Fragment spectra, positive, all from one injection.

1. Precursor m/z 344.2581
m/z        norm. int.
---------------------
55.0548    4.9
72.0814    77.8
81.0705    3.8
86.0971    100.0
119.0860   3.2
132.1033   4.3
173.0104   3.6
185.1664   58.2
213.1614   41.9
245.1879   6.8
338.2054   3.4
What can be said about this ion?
C17H34N3O4+; most likely C17H33N3O4 as [M+H]+. No structure assigned. A better scan would help confirm this. Estimated probability 0.77. RT = 259 s

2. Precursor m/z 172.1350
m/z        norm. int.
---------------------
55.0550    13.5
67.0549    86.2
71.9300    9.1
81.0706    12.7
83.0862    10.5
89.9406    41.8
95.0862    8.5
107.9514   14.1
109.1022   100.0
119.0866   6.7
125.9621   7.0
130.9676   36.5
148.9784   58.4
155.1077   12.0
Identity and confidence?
Losses from the precursor: NH3 to 155.1077, C3H9NO2 to 81.0706. C9H18NO2+; most likely C9H14O2 as [M+NH4]+. No structure assigned. A better scan would help confirm this. Estimated probability 0.72. RT = 259 s

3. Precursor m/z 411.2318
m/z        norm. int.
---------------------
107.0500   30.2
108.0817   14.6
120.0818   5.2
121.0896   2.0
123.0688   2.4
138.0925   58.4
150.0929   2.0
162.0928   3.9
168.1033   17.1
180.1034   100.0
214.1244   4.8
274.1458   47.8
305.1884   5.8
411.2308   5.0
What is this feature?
C24H31N2O4+; most likely C24H30N2O4 as [M+H]+. No structure assigned. A better scan would help confirm this. Estimated probability 0.81. RT = 259 s

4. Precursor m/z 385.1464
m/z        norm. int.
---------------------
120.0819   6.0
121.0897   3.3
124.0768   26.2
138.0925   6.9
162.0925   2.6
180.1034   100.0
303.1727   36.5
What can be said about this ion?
Ion formula probably C16H26NaO9+. This ion alone may not settle the call. Some main peaks are unassigned, so the spectrum may be mixed. RT = 276 s

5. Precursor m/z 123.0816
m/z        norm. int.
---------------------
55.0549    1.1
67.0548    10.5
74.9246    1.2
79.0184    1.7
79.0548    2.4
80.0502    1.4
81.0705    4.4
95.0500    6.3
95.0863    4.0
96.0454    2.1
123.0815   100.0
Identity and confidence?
Losses from the precursor: CO to 95.0863, C2H4 to 95.0500, C2H2O to 81.0705. C8H11O+; most likely C8H10O as [M+H]+. No structure assigned. Estimated probability 0.83. RT = 278 s.
Chance of each structure for C8H10O [M+H]+: 0.06 4-Ethylphenol, CCc1ccc(O)cc1; 0.03 2-Phenylethanol, OCCc1ccccc1; 0.03 2-Ethylphenol, CCc1ccccc1O; 0.88 none of these

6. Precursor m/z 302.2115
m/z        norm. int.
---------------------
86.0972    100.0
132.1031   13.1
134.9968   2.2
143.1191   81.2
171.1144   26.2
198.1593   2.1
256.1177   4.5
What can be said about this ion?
Ion formula probably C14H28N3O4+. A better scan would help confirm this. Estimated probability 0.63. RT = 251 s.
Chance of each structure for C14H27N3O4 [M+H]+: 0.04 CC(C)CC(N)C(=O)NCC(=O)NC(CC(C)C)C(=O)O; 0.03 Gly-Leu-Leu, CC(C)CC(NC(=O)C(CC(C)C)NC(=O)CN)C(=O)O; 0.03 Gly-Leu-Ile, CCC(C)C(NC(=O)C(CC(C)C)NC(=O)CN)C(=O)O; 0.90 none of these

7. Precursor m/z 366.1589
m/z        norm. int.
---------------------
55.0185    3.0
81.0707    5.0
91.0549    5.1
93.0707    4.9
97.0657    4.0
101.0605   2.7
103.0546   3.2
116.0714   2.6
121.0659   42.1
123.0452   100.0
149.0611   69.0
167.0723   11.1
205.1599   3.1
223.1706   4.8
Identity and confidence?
Ion formula probably C18H24NO7+. A better scan would help confirm this. Estimated probability 0.70. RT = 264 s

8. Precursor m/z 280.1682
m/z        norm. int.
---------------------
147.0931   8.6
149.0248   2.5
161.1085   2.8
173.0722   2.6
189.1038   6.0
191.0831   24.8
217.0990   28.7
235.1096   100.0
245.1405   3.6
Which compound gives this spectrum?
Losses from the precursor: C2H7N to 235.1096. Ion formula probably C14H22N3O3+. A better scan would help confirm this. Estimated probability 0.76. RT = 257 s

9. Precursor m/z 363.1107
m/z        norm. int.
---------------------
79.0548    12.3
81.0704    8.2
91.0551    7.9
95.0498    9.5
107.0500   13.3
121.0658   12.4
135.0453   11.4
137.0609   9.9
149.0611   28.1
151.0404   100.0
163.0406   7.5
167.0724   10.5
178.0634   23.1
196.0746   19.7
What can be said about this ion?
C18H19O8+; most likely C18H18O8 as [M+H]+. No structure assigned. Estimated probability 0.86. RT = 263 s.
Chance of each structure for C18H18O8 [M+H]+: 0.18 COc1cc(C(=O)C(CO)Oc2ccc(C(=O)O)cc2OC)ccc1O (in silico); 0.82 none of these

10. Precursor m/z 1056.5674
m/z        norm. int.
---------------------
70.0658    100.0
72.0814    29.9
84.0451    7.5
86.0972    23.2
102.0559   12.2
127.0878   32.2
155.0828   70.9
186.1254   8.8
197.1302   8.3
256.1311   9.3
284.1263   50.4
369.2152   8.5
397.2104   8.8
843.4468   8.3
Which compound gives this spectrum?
Ion formula probably C46H78N11O17+. Estimated probability 0.60. RT = 271 s

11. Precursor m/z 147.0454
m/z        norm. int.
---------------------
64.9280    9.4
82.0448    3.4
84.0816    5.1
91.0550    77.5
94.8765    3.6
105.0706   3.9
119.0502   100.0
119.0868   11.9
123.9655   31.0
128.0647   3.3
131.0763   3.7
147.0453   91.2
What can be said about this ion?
Losses from the precursor: CO to 119.0502. Ion formula probably C9H7O2+. A better scan would help confirm this. Estimated probability 0.84. RT = 275 s

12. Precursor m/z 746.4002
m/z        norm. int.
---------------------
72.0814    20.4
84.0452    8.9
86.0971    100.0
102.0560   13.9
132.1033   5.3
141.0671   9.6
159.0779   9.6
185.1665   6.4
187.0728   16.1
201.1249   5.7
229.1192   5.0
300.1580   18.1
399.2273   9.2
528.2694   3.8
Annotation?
C32H56N7O13+; most likely C32H55N7O13 as [M+H]+. No structure assigned. Class: Carboxylic acids and derivatives. A better scan would help confirm this. Estimated probability 0.80. RT = 252 s

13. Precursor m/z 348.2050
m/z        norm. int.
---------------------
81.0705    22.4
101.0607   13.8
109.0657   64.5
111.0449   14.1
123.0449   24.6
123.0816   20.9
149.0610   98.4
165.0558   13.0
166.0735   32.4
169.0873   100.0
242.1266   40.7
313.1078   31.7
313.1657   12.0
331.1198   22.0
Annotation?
Losses from the precursor: H2O + NH3 to 313.1657. Ion formula probably C16H30NO7+. Estimated probability 0.72. RT = 254 s

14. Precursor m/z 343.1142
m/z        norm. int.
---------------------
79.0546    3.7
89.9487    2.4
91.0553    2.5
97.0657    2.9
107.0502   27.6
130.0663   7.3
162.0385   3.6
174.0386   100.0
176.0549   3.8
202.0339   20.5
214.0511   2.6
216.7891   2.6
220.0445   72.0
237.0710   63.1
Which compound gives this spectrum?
Ion formula probably C18H19N2O3S+. Estimated probability 0.55. RT = 269 s

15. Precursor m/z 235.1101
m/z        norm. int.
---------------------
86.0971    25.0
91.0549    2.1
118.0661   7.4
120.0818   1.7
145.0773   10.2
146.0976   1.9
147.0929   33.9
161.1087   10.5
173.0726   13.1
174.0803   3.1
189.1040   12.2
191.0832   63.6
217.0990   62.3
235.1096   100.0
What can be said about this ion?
Losses from the precursor: H2O to 217.0990, CH2O2 to 189.1040, C2H2O3 to 161.1087. Ion formula probably C12H15N2O3+. A better scan would help confirm this. Estimated probability 0.69. RT = 260 s.
Chance of each structure for C12H14N2O3 [M+H]+: 0.36 4-(2-hydroxyethyl)-6,7-dimethyl-1H-quinoxaline-2,3-dione, Cc1cc2[nH]c(=O)c(=O)n(CCO)c2cc1C; 0.64 none of these

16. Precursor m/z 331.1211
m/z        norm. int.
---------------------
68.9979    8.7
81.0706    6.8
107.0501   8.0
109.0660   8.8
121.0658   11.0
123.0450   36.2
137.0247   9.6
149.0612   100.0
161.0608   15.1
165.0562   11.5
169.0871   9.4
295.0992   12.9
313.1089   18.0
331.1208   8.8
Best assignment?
Losses from the precursor: H2O to 313.1089, 2 H2O to 295.0992. Ion formula probably C18H19O6+. A better scan would help confirm this. Estimated probability 0.88. RT = 252 s.
Chance of each structure for C18H18O6 [M+H]+: 0.20 sesamin dicatechol, Oc1ccc(C2OCC3C(c4ccc(O)c(O)c4)OCC23)cc1O; 0.03 3,4-bis[(3,4-dihydroxyphenyl)methyl]oxolan-2-one, O=C1OCC(Cc2ccc(O)c(O)c2)C1Cc1ccc(O)c(O)c1; 0.77 none of these

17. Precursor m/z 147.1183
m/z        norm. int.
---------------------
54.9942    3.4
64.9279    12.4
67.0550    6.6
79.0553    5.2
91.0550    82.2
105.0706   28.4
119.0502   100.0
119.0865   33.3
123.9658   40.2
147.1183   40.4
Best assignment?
Losses from the precursor: C2H4 to 119.0865, C3H6 to 105.0706, C4H8 to 91.0550. Ion formula probably C11H15+. A better scan would help confirm this. RT = 279 s

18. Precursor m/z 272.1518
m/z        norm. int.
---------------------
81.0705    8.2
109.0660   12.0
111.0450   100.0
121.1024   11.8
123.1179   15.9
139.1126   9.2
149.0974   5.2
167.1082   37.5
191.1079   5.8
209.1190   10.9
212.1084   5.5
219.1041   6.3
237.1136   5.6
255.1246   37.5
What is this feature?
Losses from the precursor: NH3 to 255.1246. Ion formula probably C13H22NO5+. A better scan would help confirm this. Estimated probability 0.68. RT = 272 s

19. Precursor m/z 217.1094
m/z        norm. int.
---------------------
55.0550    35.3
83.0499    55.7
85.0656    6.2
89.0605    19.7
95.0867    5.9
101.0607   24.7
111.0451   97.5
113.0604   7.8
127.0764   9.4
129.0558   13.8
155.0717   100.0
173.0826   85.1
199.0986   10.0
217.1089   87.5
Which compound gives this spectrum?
Losses from the precursor: C6H10O5 to 55.0550. Tentatively Lactone G (AA-DEG), O=C1CCCCC(=O)OCCOCCO1 (C10H16O5, [M+H]+). A better scan would help confirm this. Estimated probability 0.50. RT = 265 s.
Chance of each structure for C10H16O5 [M+H]+: 0.50 Lactone G (AA-DEG), O=C1CCCCC(=O)OCCOCCO1; 0.50 none of these

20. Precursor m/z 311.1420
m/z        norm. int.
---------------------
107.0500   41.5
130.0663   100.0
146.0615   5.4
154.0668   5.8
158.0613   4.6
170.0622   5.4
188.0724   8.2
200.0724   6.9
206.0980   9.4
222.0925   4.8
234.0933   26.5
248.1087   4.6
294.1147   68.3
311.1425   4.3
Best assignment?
Losses from the precursor: NH3 to 294.1147. Ion formula probably C18H19N2O3+. A better scan would help confirm this. Estimated probability 0.70. RT = 271 s

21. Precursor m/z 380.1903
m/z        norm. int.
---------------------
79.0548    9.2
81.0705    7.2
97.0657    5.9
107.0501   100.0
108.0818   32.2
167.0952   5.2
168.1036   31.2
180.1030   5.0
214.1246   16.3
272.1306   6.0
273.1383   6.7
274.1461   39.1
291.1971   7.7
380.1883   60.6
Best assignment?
Ion formula probably C16H30NO9+. A better scan would help confirm this. Estimated probability 0.84. RT = 266 s

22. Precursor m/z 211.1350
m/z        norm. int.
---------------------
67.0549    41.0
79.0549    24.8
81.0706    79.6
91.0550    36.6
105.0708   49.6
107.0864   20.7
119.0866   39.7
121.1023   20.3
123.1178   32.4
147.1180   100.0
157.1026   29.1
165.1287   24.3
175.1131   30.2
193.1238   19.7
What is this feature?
Losses from the precursor: 2 H2O to 175.1131, CH2O2 to 165.1287, 3 H2O to 157.1026, CH2O2 + H2O to 147.1180. Ion formula probably C12H19O3+. A better scan would help confirm this. Estimated probability 0.82. RT = 278 s

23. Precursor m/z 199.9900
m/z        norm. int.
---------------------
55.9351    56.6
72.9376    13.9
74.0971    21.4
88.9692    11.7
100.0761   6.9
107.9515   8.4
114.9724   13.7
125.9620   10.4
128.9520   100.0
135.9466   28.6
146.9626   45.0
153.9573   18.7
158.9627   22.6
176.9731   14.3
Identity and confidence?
Reads as inorganic or metal-containing ion. Estimated probability 0.80. RT = 270 s

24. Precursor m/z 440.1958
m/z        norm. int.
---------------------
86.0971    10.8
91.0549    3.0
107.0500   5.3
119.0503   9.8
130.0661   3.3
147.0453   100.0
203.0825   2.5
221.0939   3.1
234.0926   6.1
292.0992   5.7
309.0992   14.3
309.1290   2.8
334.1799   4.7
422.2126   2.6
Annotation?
Ion formula probably C21H30NO9+. Estimated probability 0.66. RT = 270 s

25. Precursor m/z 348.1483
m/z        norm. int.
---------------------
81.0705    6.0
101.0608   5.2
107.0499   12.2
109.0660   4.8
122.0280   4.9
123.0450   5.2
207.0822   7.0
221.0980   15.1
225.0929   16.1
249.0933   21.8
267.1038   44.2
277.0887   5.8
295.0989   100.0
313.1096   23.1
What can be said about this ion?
Losses from the precursor: H2O + NH3 to 313.1096. Ion formula probably C18H22NO6+. A better scan would help confirm this. Estimated probability 0.61. RT = 273 s

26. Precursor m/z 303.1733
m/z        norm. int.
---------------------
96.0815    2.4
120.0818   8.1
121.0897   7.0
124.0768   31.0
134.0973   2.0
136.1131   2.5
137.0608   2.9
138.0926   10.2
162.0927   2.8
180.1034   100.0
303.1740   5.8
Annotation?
Ion formula probably C22H23O+. May be an in-source fragment. Some main peaks are unassigned, so the spectrum may be mixed. RT = 276 s

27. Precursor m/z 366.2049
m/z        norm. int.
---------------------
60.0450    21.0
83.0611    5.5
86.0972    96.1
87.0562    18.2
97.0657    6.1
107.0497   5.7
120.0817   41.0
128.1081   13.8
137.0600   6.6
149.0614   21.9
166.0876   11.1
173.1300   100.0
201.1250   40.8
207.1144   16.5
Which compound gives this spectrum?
C18H28N3O5+; most likely C18H27N3O5 as [M+H]+. No structure assigned. A better scan would help confirm this. Estimated probability 0.80. RT = 259 s.
Chance of each structure for C18H27N3O5 [M+H]+: 0.15 Ser-Phe-Leu, CC(C)CC(NC(=O)C(Cc1ccccc1)NC(=O)C(N)CO)C(=O)O; 0.10 Ser-Phe-Ile, CCC(C)C(NC(=O)C(Cc1ccccc1)NC(=O)C(N)CO)C(=O)O; 0.75 none of these

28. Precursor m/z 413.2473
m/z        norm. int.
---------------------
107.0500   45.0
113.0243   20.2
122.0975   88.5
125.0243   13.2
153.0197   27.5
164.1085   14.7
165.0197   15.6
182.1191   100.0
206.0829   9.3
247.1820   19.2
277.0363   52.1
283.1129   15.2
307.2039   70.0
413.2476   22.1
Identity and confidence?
Ion formula probably C24H33N2O4+. A better scan would help confirm this. Estimated probability 0.77. RT = 271 s

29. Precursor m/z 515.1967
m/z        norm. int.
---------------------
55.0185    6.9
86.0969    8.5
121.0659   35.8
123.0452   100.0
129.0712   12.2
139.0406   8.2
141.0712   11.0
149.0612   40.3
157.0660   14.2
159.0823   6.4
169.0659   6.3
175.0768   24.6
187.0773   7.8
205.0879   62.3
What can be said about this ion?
Ion formula probably C27H31O10+. Estimated probability 0.82. RT = 258 s

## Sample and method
Sample origin: Mus musculus
Mass spectrometer: Q Exactive
Data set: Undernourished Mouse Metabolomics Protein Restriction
